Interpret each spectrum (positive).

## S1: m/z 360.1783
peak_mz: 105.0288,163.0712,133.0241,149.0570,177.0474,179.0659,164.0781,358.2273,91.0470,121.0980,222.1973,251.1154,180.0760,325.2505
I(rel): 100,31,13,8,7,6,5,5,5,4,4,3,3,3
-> Tentative composition C20H26NO5+. This scan alone may not settle the call. Some main peaks are unassigned, so the spectrum may be mixed. Elutes at 360 s.

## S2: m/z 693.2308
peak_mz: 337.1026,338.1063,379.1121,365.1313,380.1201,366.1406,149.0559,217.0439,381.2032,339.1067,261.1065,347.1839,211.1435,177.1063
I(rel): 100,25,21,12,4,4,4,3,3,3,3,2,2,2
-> Tentative composition C31H42NaO16+. This scan alone may not settle the call. Elutes at 362 s.

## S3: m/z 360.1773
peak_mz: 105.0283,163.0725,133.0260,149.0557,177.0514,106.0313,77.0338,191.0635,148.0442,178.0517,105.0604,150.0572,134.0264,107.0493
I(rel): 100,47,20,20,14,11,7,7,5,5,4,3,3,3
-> Ion formula C20H26NO5+; adduct and structure open. This scan alone may not settle the call. Some main peaks are unassigned, so the spectrum may be mixed. Elutes at 362 s.

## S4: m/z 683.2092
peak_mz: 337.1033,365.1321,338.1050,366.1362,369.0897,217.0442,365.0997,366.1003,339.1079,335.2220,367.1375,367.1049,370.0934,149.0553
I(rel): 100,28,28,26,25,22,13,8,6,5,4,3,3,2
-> Ranked ion formulas (unconfirmed): C24H40N2NaO19+ (100% of fragment height). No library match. Elutes at 363 s.

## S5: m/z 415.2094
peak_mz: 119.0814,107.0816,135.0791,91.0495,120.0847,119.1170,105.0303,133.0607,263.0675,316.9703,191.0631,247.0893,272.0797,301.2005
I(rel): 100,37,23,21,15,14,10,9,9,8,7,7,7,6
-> Tentative composition C22H32NaO6+. Some main peaks are unassigned, so the spectrum may be mixed. Elutes at 363 s.

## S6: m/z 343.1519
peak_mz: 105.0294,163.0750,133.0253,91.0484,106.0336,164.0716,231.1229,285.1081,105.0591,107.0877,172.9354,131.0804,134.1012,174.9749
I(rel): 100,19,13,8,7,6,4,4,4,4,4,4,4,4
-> Tentative composition C20H23O5+. Some main peaks are unassigned, so the spectrum may be mixed. Elutes at 364 s.

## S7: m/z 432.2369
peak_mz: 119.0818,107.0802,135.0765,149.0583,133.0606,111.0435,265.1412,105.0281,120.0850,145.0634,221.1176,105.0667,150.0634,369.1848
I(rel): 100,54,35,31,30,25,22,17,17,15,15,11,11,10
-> Ion formula C24H34NO6+; adduct and structure open. Some main peaks are unassigned, so the spectrum may be mixed. Elutes at 366 s.

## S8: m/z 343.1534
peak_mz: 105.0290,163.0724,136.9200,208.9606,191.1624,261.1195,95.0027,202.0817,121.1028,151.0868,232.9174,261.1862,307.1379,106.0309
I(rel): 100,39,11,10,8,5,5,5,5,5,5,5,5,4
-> Ion formula C20H23O5+; adduct and structure open. Some main peaks are unassigned, so the spectrum may be mixed. Elutes at 369 s.

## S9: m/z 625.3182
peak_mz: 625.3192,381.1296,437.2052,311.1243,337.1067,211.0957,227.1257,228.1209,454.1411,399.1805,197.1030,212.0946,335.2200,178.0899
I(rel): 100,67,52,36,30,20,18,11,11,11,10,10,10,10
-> Tentative composition C30H50NaO12+. This scan alone may not settle the call. Elutes at 369 s.

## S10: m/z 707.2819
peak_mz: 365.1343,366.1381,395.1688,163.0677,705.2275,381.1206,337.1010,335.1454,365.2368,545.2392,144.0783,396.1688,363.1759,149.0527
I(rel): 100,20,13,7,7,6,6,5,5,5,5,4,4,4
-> Tentative composition C40H44NaO10+. This scan alone may not settle the call. Elutes at 371 s.

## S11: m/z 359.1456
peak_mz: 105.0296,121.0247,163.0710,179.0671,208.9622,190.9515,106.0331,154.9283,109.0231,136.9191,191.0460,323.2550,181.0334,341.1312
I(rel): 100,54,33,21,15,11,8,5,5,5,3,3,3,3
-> Ion formula C20H23O6+; adduct and structure open. This scan alone may not settle the call. Some main peaks are unassigned, so the spectrum may be mixed. Elutes at 371 s.

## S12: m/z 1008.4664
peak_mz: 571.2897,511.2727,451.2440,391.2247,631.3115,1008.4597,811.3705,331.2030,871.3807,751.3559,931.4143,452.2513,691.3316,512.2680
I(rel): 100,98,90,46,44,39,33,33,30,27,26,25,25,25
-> Tentative composition C46H74NO23+. Another ion of the same compound would help confirm this. Elutes at 371 s.

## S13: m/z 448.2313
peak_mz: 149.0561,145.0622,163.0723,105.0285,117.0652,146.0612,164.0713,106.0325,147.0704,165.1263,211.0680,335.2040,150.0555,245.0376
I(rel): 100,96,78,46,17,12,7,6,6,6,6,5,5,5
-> Tentative composition C24H34NO7+. Another ion of the same compound would help confirm this. Some main peaks are unassigned, so the spectrum may be mixed. Elutes at 376 s.

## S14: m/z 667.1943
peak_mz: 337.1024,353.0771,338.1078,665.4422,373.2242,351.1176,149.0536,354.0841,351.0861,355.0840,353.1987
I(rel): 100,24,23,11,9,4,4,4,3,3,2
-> Ranked ion formulas (unconfirmed): C29H35N2O16+ (89% of fragment height). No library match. Elutes at 385 s.

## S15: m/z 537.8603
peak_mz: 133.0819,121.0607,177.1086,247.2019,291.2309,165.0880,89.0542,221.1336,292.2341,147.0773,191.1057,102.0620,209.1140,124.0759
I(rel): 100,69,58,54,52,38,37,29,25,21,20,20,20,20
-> Low-mass fragments fit 124.0759 C7H10NO+. No confident formula. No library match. Elutes at 421 s.

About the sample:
Sample origin: Homo sapiens
Instrument: maXis
Study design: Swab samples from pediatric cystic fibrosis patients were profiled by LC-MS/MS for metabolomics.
Method: maXis LC-MS/MS
Clinical group: pediatric cystic fibrosis
Title: Pediatric CF samples
